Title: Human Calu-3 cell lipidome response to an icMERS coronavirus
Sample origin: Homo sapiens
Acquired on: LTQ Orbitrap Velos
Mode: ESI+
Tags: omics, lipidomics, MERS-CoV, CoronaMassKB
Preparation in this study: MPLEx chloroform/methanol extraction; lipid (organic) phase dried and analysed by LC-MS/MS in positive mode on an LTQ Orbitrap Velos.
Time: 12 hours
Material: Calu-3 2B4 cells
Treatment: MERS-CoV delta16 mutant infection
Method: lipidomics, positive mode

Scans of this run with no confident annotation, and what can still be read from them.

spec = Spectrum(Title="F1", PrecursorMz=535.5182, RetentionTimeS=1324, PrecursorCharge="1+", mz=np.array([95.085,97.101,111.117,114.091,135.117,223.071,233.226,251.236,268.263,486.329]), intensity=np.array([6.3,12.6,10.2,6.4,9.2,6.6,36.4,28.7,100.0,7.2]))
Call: Tentative composition C34H67N2O2+.
Assigned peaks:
  m/z 95.085 C7H11+
  m/z 97.101 C7H13+
  m/z 111.117 C8H15+
  m/z 114.091 C6H12NO+
  m/z 135.117 C10H15+
  m/z 233.226 C17H29+
  m/z 251.236 C17H31O+
  m/z 268.263 C17H34NO+

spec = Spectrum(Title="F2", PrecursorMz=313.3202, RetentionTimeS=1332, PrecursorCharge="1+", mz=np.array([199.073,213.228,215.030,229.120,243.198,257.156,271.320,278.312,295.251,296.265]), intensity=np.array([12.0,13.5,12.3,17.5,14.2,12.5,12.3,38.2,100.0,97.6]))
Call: Ion formula C19H41N2O+; adduct and structure open. A better scan would help confirm this. Some main peaks are unassigned, so the spectrum may be mixed.

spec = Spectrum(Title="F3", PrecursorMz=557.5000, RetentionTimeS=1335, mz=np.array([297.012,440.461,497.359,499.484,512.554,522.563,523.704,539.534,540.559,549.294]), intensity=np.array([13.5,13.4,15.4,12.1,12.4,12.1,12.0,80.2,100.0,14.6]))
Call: Tentative composition C34H66N2NaO2+. This ion alone may not settle the call. Some main peaks are unassigned, so the spectrum may be mixed.

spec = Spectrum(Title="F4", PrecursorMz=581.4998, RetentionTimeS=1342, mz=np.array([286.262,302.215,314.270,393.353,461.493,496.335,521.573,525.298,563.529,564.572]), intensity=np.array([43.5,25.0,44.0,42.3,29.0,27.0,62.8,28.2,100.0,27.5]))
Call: Tentative composition C36H66N2NaO2+. This ion alone may not settle the call.

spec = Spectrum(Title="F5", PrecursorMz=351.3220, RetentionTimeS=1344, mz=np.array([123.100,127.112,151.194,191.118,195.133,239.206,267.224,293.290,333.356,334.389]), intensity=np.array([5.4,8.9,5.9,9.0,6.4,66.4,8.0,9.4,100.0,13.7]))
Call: Tentative composition C19H39N6+. A better scan would help confirm this.

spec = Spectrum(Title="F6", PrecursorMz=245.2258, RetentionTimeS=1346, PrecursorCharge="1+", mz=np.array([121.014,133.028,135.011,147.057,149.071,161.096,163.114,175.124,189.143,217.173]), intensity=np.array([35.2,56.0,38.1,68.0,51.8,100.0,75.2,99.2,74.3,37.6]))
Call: Tentative composition C18H29+. This ion alone may not settle the call. Some main peaks are unassigned, so the spectrum may be mixed.

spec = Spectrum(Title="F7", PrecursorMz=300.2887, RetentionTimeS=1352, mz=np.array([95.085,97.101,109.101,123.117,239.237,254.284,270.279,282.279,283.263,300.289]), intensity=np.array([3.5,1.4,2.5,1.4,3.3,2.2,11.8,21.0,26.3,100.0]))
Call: Likely Palmitoylethanolamide, CCCCCCCCCCCCCCCC(=O)NCCO or a close isomer (C18H37NO2, [M+H]+). Class: Organonitrogen compounds.
Ranked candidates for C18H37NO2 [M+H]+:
  Palmitoylethanolamide, CCCCCCCCCCCCCCCC(=O)NCCO, p=0.72
  2-aminoethyl hexadecanoate, CCCCCCCCCCCCCCCC(=O)OCCN, p=0.04
  none of these, p=0.24
Assigned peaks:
  m/z 95.085 C7H11+
  m/z 97.101 C7H13+
  m/z 109.101 C8H13+
  m/z 123.117 C9H15+
  m/z 239.237 C16H31O+ (loss of C2H7NO)
  m/z 254.284 C17H36N+ (loss of CH2O2)
  m/z 270.279 C17H36NO+ (loss of CH2O)
  m/z 282.279 C18H36NO+ (loss of H2O)
  m/z 283.263 C18H35O2+ (loss of NH3)
  m/z 300.289 C18H38NO2+ precursor

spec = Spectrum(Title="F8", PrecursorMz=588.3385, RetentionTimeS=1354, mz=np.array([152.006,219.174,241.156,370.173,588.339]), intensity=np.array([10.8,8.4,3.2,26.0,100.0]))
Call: Likely CC(C)(C)c1cc(Cn2c(=O)[nH]c(=O)n(Cc3cc(C(C)(C)C)c(O)c(C(C)(C)C)c3)c2=O)cc(C(C)(C)C)c1O (C33H47N3O5, [M+Na]+). Class: Benzene and substituted derivatives.
Ranked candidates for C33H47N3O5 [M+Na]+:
  CC(C)(C)c1cc(Cn2c(=O)[nH]c(=O)n(Cc3cc(C(C)(C)C)c(O)c(C(C)(C)C)c3)c2=O)cc(C(C)(C)C)c1O, p=0.75
  none of these, p=0.25
Assigned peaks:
  m/z 152.006 C3H3N3NaO3+
  m/z 219.174 C15H23O+ (piece *Cc1cc(C(C)(C)C)c(O)c(C(C)(C)C)c1)
  m/z 241.156 C15H22NaO+
  m/z 370.173 C18H25N3NaO4+
  m/z 588.339 C33H47N3NaO5+ precursor

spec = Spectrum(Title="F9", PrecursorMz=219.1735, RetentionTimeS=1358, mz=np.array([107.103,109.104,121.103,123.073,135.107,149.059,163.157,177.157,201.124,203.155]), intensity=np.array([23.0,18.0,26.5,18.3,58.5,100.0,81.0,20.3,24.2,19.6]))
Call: Tentative composition C15H23O+. A better scan would help confirm this. Some main peaks are unassigned, so the spectrum may be mixed.

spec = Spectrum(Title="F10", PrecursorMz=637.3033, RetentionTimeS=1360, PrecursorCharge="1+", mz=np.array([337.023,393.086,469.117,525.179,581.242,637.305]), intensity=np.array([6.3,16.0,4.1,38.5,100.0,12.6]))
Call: Tentative composition C33H51O8P2+. This ion alone may not settle the call.
Assigned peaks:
  m/z 337.023 C11H15O8P2+
  m/z 393.086 C15H23O8P2+
  m/z 469.117 C21H27O8P2+
  m/z 525.179 C25H35O8P2+
  m/z 581.242 C29H43O8P2+ (loss of C4H8)
  m/z 637.305 C33H51O8P2+ precursor

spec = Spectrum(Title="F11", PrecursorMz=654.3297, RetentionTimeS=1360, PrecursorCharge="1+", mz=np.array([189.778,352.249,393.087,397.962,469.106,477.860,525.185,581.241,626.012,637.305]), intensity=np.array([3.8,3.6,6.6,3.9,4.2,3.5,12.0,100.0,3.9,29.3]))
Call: Tentative composition C33H54NO8P2+.
Ranked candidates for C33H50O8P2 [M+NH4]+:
  CC(C)(C)c1ccc(OP2(=O)OCC3(CO2)COP(=O)(Oc2ccc(C(C)(C)C)cc2C(C)(C)C)OC3)c(C(C)(C)C)c1, p=0.33
  none of these, p=0.67
Assigned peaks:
  m/z 581.241 C29H43O8P2+ (loss of C4H11N)
  m/z 637.305 C33H51O8P2+ (loss of NH3)

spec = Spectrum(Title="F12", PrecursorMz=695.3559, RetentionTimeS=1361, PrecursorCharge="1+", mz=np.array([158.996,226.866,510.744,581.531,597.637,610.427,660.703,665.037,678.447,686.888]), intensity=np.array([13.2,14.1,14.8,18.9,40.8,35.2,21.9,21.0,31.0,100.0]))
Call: Tentative composition C35H57N2O8P2+. This ion alone may not settle the call. Some main peaks are unassigned, so the spectrum may be mixed.

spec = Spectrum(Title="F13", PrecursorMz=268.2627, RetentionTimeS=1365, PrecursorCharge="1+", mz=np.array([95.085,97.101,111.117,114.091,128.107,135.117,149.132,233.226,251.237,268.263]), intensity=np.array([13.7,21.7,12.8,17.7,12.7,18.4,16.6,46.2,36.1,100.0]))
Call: Likely the lipid FA 17:1 amide (C17H33NO, [M+H]+).
Assigned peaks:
  m/z 95.085 C7H11+
  m/z 97.101 C7H13+
  m/z 111.117 C8H15+
  m/z 114.091 C6H12NO+
  m/z 128.107 C7H14NO+
  m/z 135.117 C10H15+
  m/z 233.226 C17H29+ (loss of H2O + NH3)
  m/z 251.237 C17H31O+ (loss of NH3)
  m/z 268.263 C17H34NO+ precursor

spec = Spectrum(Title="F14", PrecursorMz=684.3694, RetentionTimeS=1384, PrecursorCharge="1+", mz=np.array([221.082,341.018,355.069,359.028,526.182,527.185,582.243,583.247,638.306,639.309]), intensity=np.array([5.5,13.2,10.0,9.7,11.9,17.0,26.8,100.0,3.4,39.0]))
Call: Reads as siloxane background ion. A better scan would help confirm this.

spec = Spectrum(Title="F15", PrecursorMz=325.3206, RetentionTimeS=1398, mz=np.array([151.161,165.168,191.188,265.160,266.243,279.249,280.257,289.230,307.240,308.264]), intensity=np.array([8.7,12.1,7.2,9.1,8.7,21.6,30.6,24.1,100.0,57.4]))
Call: Tentative composition C20H41N2O+. A better scan would help confirm this. Some main peaks are unassigned, so the spectrum may be mixed.

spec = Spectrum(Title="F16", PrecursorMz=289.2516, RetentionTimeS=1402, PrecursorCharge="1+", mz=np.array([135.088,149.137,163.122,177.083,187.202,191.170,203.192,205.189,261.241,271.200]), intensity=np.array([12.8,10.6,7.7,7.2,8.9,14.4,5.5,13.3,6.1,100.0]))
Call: Ion formula C20H33O+; adduct and structure open. A better scan would help confirm this. Some main peaks are unassigned, so the spectrum may be mixed.

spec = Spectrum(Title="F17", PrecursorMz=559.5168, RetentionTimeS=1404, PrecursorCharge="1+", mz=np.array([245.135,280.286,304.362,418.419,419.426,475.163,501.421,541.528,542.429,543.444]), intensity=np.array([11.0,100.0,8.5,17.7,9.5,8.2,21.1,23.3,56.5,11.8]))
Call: Tentative composition C36H67N2O2+. A better scan would help confirm this.

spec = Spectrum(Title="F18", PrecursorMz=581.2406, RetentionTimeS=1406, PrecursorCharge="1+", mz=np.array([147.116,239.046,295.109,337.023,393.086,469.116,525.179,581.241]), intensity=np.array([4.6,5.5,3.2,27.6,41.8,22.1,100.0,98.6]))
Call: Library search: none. Tentative formulas, best first: C29H43O8P2+ 0.24; C23H42NaO15+ 0.13. Neutral losses: C4H8 to 525.179.

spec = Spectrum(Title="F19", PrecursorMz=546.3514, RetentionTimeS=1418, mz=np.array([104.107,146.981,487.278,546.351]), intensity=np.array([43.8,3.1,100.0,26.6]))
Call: Likely the lipid LPC 18:0 (C26H54NO7P, [M+Na]+).
Assigned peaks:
  m/z 104.107 C5H14NO+
  m/z 487.278 C23H45NaO7P+ (loss of C3H9N)
  m/z 546.351 C26H54NNaO7P+ precursor

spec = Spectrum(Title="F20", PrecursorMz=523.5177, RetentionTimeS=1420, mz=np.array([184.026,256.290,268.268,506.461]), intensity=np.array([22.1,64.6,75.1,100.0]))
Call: Tentative composition C33H67N2O2+. A better scan would help confirm this. Some main peaks are unassigned, so the spectrum may be mixed.

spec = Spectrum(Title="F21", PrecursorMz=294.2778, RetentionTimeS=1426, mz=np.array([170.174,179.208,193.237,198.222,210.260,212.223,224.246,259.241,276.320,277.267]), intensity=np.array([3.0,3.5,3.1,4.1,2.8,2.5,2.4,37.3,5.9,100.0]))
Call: Ion formula C19H36NO+; adduct and structure open. A better scan would help confirm this. Some main peaks are unassigned, so the spectrum may be mixed.

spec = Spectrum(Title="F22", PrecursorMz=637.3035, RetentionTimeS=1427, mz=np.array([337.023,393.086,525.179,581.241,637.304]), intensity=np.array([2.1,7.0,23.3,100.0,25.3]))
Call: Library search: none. Tentative formulas, best first: C29H49O15+ 0.59. Top candidate: [M+H]+ of C29H48O15. Assuming C29H49O15+: main product ions: 581.241 C25H41O15+, 525.179 C21H33O15+, 393.086 C11H21O15+. Neutral losses: C4H8 to 581.241.

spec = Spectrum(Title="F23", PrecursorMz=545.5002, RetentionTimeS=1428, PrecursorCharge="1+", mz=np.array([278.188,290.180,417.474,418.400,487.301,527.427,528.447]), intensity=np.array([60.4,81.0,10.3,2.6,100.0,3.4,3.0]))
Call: Tentative composition C33H66N2NaO2+. This ion alone may not settle the call.

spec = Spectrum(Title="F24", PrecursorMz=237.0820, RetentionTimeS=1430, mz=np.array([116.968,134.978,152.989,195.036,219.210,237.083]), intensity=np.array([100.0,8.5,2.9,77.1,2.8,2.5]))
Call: Likely calcium adduct ion: CaC8H21O3S+.

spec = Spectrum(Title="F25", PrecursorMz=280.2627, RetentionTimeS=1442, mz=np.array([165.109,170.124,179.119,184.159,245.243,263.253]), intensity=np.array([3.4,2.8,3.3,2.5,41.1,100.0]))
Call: Ion formula C18H34NO+; adduct and structure open. A better scan would help confirm this. Some main peaks are unassigned, so the spectrum may be mixed.

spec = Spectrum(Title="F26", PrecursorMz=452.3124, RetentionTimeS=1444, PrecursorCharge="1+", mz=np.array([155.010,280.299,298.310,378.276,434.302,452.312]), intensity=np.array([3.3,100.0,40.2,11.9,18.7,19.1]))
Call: Tentatively the lipid LPE O-17:1 (C22H46NO6P, [M+H]+).
Assigned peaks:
  m/z 280.299 C19H38N+
  m/z 298.310 C19H40NO+
  m/z 378.276 C19H41NO4P+ (loss of C3H6O2)
  m/z 434.302 C22H45NO5P+ (loss of H2O)
  m/z 452.312 C22H47NO6P+ precursor

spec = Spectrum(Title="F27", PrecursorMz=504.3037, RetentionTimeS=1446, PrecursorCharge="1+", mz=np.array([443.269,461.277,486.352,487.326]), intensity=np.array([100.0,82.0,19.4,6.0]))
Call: Ion formula C23H48NNaO7P+; adduct and structure open. A better scan would help confirm this. Some main peaks are unassigned, so the spectrum may be mixed.

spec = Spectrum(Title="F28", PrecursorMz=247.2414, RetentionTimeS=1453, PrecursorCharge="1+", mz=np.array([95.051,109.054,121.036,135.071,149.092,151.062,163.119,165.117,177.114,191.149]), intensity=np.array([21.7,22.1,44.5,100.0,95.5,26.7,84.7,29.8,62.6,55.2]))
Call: Ion formula C18H31+; adduct and structure open. A better scan would help confirm this. Some main peaks are unassigned, so the spectrum may be mixed.

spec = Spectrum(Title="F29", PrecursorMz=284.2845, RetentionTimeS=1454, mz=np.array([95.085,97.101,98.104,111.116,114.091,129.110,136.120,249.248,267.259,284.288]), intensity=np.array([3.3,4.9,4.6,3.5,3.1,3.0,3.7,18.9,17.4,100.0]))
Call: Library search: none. No confident formula. Neutral losses: NH3 to 267.259, H2O + NH3 to 249.248.

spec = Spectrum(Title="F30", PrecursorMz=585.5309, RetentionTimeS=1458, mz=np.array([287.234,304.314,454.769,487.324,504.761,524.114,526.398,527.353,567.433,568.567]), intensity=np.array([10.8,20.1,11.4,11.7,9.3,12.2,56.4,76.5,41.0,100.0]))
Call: Ion formula C36H70N2NaO2+; adduct and structure open. This ion alone may not settle the call. Some main peaks are unassigned, so the spectrum may be mixed.
